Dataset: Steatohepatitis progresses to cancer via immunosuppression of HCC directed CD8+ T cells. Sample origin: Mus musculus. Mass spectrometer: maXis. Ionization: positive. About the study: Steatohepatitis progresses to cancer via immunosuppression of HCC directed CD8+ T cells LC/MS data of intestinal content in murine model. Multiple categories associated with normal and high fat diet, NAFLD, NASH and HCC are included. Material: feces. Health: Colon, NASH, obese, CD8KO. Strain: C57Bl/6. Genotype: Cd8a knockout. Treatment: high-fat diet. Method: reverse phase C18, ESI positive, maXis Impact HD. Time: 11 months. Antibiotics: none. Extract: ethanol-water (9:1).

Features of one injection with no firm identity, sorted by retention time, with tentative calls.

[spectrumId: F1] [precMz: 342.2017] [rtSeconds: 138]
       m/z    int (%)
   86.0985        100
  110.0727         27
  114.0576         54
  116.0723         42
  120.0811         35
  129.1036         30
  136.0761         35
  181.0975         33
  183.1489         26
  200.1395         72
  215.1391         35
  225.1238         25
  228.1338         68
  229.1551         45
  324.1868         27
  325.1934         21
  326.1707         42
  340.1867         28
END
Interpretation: Best ion formula, uncertain: C16H28N3O5+. This ion alone may not settle the call.

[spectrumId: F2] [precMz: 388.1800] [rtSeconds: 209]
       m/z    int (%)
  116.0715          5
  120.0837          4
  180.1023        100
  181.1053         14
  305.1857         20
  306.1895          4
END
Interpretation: Small ions: 116.0715 C5H10NO2+.

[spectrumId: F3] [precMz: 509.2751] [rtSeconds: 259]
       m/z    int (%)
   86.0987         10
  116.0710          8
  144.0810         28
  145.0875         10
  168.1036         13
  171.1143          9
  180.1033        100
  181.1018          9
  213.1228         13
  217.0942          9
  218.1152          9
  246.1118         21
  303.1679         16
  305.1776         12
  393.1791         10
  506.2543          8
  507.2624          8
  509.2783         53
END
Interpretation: Small ions: 144.0810 C10H10N+, 116.0710 C5H10NO2+.

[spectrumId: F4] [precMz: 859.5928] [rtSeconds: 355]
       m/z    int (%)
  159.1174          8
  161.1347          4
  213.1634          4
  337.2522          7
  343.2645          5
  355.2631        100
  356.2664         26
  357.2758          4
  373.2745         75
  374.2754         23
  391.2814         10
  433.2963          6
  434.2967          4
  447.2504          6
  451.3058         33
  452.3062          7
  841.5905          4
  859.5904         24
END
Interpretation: Best ion formula, uncertain: C50H83O11+.
Assigned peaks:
- 159.1174 C12H15+
- 343.2645 C23H35O2+
- 355.2631 C24H35O2+
- 373.2745 C24H37O3+
- 433.2963 C26H41O5+
- 451.3058 C26H43O6+
- 841.5905 C50H81O10+ (H2O lost)
- 859.5904 C50H83O11+ precursor

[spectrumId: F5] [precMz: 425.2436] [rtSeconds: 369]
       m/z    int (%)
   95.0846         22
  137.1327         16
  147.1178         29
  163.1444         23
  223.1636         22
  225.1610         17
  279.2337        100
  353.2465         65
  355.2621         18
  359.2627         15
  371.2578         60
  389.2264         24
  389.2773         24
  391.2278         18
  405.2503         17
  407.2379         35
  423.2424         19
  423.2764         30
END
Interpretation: Small ions: 163.1444 C7H19N2O2+, 147.1178 C11H15+, 137.1327 C10H17+.

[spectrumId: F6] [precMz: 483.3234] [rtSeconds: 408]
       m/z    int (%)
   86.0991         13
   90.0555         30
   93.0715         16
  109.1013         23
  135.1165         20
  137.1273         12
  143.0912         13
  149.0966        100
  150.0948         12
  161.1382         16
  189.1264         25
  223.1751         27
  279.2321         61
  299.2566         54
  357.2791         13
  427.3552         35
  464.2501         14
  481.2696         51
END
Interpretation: Small ions: 109.1013 C8H13+, 90.0555 C3H8NO2+.

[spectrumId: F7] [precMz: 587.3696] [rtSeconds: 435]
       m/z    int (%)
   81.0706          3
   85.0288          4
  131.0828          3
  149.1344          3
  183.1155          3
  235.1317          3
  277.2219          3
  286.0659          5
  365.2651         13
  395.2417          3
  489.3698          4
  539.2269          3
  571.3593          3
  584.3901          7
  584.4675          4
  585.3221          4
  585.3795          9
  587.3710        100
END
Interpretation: Small ions: 85.0288 C4H5O2+, 81.0706 C6H9+.

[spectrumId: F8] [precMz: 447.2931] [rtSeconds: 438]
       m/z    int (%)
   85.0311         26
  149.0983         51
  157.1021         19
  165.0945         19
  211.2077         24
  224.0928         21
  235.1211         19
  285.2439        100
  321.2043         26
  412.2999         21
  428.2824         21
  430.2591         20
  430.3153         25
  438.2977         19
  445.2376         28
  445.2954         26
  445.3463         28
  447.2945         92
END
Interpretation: Small ions: 157.1021 C12H13+.

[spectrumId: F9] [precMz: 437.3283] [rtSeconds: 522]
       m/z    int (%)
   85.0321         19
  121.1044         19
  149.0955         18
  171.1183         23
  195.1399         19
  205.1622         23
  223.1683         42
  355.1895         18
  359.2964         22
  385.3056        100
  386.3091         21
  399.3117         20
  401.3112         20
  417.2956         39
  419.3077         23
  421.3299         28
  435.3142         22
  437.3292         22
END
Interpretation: Small ions: 171.1183 C13H15+.

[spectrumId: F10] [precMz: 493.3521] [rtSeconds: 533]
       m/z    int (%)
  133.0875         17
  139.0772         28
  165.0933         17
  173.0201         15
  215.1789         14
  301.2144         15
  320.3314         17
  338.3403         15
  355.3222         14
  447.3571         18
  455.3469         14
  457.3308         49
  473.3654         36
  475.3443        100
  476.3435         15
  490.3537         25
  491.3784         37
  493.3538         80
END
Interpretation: Best ion formula, uncertain: C29H49O6+.

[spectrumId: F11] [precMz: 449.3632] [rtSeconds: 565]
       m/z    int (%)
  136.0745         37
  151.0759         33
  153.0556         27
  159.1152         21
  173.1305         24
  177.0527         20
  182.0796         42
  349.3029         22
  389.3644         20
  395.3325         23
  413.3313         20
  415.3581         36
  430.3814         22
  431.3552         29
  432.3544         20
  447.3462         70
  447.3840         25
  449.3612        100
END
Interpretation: Neutral losses: H2O to 431.3552, 3 H2O to 395.3325. Small ions: 153.0556 C8H9O3+.

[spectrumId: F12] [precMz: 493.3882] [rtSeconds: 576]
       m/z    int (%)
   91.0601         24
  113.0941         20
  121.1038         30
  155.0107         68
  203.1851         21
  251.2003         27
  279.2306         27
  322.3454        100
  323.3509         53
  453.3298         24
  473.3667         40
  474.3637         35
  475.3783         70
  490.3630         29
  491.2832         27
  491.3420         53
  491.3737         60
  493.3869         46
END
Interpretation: Best ion formula, uncertain: C30H53O5+.

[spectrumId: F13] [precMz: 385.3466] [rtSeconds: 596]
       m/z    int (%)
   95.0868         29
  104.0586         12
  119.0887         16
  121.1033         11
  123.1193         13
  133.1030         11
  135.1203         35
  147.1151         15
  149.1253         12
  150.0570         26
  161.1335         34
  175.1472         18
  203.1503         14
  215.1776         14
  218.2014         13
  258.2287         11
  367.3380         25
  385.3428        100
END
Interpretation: Neutral losses: H2O to 367.3380. Small ions: 161.1335 C12H17+, 95.0868 C7H11+.

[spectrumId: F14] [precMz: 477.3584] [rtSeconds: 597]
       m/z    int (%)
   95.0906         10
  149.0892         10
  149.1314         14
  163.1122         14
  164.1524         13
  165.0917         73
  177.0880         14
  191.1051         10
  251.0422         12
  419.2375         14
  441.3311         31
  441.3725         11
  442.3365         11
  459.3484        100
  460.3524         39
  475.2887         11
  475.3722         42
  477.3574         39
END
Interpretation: The ion is C29H49O5+.

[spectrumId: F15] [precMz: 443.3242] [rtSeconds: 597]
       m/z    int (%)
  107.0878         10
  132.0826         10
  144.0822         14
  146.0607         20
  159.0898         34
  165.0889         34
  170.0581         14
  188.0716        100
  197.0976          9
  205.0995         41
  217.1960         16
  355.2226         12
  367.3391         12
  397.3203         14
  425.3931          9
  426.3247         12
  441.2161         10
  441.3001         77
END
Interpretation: Neutral losses: CH2O2 to 397.3203. Small ions: 144.0822 C10H10N+.
